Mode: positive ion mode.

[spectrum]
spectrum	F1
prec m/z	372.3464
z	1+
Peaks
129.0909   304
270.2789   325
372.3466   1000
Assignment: Composition C22H46NO3+; not identified further. This scan alone may not settle the call. Estimated probability 0.91. Retention 681 s.

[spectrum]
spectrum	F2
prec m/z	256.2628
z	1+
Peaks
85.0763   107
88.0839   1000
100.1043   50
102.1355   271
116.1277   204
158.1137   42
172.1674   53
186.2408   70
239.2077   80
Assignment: Tentative composition C16H34NO+. This scan alone may not settle the call. Some main peaks are unassigned, so the spectrum may be mixed. Retention 547 s.

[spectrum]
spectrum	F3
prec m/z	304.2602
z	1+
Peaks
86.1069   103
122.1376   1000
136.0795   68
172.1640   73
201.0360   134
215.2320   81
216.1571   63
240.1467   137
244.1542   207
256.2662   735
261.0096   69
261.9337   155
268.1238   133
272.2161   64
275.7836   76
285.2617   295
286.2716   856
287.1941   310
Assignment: Composition C18H35NNaO+; not identified further. Another ion of the same compound would help confirm this. Some main peaks are unassigned, so the spectrum may be mixed. Retention 565 s.

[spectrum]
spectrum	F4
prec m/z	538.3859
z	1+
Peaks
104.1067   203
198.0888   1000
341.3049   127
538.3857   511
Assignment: Main product ions: 341.3049 C21H41O3+, 198.0888 C6H17NO4P+, 104.1067 C5H14NO+. C27H57NO7P+; most likely C27H56NO7P as [M+H]+. No structure assigned. Class: Glycerophospholipids. Estimated probability 0.87. Retention 619 s.
Structure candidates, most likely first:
7% CCCCCCCCCCCCCCCCOCC(COP(=O)([O-])OCCC[N+](C)(C)C)OC(C)=O as [M+H]+
4% CCCCCCCCCCCCCCCCOCC(COP(=O)(OC)OCC[N+](C)(C)C)OC(C)=O as [M]+
4% CCCCCCCCCCCCCCCCCC(=O)OCC(O)COP(=O)([O-])OCCC[N+](C)(C)C as [M+H]+
85% something else

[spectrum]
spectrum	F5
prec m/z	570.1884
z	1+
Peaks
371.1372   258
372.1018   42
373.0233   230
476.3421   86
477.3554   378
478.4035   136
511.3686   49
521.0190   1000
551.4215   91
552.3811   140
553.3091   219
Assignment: Tentative composition C28H32N3O8S+. This scan alone may not settle the call. Some main peaks are unassigned, so the spectrum may be mixed. Retention 668 s.

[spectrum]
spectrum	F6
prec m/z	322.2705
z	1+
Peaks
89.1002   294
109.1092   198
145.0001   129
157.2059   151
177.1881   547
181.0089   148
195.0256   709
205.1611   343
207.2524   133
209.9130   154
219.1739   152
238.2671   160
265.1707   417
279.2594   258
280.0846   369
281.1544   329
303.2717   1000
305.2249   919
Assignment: Composition C18H37NNaO2+; not identified further. Another ion of the same compound would help confirm this. Some main peaks are unassigned, so the spectrum may be mixed. Retention 534 s.

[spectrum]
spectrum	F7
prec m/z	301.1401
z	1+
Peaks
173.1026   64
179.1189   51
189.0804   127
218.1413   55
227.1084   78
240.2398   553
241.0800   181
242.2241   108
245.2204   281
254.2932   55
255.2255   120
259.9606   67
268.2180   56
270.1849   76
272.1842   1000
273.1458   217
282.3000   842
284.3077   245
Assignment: Neutral losses: CO to 273.1458. Composition C16H22NaO4+; not identified further. Another ion of the same compound would help confirm this. Retention 575 s.

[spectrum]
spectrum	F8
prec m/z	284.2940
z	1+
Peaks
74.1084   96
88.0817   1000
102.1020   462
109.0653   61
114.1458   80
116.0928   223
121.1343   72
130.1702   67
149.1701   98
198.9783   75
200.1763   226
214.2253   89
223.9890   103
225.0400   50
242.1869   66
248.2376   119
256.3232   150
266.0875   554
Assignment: Tentative composition C18H38NO+. Retention 673 s.

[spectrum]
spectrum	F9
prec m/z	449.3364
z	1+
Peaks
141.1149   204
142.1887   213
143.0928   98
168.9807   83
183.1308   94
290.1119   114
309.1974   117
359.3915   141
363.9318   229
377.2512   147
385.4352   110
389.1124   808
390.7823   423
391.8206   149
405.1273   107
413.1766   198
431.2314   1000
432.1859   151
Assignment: Tentative composition C26H45N2O4+. This scan alone may not settle the call. Some main peaks are unassigned, so the spectrum may be mixed. Retention 679 s.

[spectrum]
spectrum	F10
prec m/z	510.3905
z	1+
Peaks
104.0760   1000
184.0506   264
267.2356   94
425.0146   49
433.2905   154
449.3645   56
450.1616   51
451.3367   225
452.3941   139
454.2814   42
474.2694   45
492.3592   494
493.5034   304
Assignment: Tentative composition C26H57NO6P+. This scan alone may not settle the call. Retention 592 s.

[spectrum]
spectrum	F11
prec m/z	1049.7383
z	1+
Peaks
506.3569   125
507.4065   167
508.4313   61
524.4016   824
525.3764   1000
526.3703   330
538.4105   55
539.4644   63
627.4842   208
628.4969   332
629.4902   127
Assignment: Tentative composition C52H109N2O14P2+. What was isolated is the M+2 isotope of that ion. Retention 544 s.

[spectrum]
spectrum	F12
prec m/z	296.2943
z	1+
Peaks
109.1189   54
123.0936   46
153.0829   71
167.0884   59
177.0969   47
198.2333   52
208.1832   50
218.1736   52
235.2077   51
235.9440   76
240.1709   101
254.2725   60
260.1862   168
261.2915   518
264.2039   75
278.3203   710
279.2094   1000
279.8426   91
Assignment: Tentative composition C19H38NO+. This scan alone may not settle the call. Some main peaks are unassigned, so the spectrum may be mixed. Retention 653 s.

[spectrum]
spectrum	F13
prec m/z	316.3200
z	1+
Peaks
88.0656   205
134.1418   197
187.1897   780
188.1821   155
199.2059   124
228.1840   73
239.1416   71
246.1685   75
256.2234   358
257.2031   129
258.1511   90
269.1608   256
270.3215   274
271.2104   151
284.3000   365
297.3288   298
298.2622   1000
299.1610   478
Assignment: Tentative composition C19H42NO2+. Retention 572 s.

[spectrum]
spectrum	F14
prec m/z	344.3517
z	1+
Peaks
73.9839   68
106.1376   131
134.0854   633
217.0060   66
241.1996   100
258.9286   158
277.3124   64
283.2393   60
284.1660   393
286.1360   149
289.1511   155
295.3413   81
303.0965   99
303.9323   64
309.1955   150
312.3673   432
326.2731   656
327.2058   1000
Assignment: Tentative composition C21H46NO2+. This scan alone may not settle the call. Retention 631 s.

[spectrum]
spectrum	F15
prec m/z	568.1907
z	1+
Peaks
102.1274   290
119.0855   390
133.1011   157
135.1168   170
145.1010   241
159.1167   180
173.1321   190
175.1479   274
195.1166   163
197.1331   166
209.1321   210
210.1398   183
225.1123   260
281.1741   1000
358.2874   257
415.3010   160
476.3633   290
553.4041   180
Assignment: Reads as siloxane background ion. This scan alone may not settle the call. Estimated probability 0.93. Retention 662 s.

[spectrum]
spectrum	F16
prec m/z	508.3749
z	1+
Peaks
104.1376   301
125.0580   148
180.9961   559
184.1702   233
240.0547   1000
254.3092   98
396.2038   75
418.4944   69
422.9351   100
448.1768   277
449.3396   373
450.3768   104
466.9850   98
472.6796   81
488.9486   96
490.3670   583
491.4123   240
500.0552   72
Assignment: Fragments: 490.3670 C26H53NO5P+, 449.3396 C24H50O5P+, 184.1702 C11H22NO+. Tentative composition C26H55NO6P+. Retention 589 s.

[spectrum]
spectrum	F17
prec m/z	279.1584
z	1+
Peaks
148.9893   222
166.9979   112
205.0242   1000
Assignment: Tentative composition C16H23O4+. Some main peaks are unassigned, so the spectrum may be mixed. Retention 678 s.

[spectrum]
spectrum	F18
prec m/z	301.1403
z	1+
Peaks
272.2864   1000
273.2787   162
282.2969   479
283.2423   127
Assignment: Tentative composition C16H22NaO4+. Some main peaks are unassigned, so the spectrum may be mixed. Retention 526 s.

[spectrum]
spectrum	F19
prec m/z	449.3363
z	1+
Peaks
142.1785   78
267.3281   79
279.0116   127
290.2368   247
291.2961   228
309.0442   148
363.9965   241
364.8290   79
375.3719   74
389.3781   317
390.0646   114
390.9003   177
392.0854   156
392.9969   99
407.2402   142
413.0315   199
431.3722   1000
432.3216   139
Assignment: Composition C26H45N2O4+; not identified further. This scan alone may not settle the call. Some main peaks are unassigned, so the spectrum may be mixed. Retention 636 s.

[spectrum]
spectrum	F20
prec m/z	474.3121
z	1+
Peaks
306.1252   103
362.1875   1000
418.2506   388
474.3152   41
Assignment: Neutral losses: C4H8 to 418.2506. Tentative composition C28H45NO3P+. Class: Benzene and substituted derivatives. Estimated probability 0.72. Retention 626 s.
Structure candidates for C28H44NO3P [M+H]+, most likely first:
18% CC(C)(C)c1ccc(OP(N)(=O)Oc2ccc(C(C)(C)C)cc2C(C)(C)C)c(C(C)(C)C)c1 (in silico)
82% something else

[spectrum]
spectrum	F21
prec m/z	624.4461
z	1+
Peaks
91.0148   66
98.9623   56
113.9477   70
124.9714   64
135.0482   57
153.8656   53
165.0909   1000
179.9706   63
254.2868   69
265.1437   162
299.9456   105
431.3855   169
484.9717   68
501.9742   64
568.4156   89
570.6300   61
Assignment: Tentative composition C35H62NO8+. Estimated probability 0.77. Retention 584 s.

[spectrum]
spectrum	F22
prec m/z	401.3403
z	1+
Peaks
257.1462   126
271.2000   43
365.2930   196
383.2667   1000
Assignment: Composition C27H45O2+; not identified further. This scan alone may not settle the call. Some main peaks are unassigned, so the spectrum may be mixed. Retention 683 s.

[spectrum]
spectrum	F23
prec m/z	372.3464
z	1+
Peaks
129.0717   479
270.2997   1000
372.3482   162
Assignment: Composition C22H46NO3+; not identified further. This scan alone may not settle the call. Retention 681 s.

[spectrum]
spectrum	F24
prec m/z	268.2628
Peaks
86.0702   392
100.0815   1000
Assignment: Tentative composition C17H34NO+. This scan alone may not settle the call. Some main peaks are unassigned, so the spectrum may be mixed. Retention 558 s.

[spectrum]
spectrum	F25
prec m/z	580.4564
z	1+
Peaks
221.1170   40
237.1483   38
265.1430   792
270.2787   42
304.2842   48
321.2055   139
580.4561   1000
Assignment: Tentative composition C34H62NO6+. This scan alone may not settle the call. Estimated probability 0.69. Retention 595 s.

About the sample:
Source: Homo sapiens
Study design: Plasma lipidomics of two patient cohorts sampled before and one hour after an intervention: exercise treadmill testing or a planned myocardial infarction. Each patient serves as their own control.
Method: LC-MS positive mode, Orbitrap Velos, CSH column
Material: plasma
Extract: modified Folch chloroform/methanol
Data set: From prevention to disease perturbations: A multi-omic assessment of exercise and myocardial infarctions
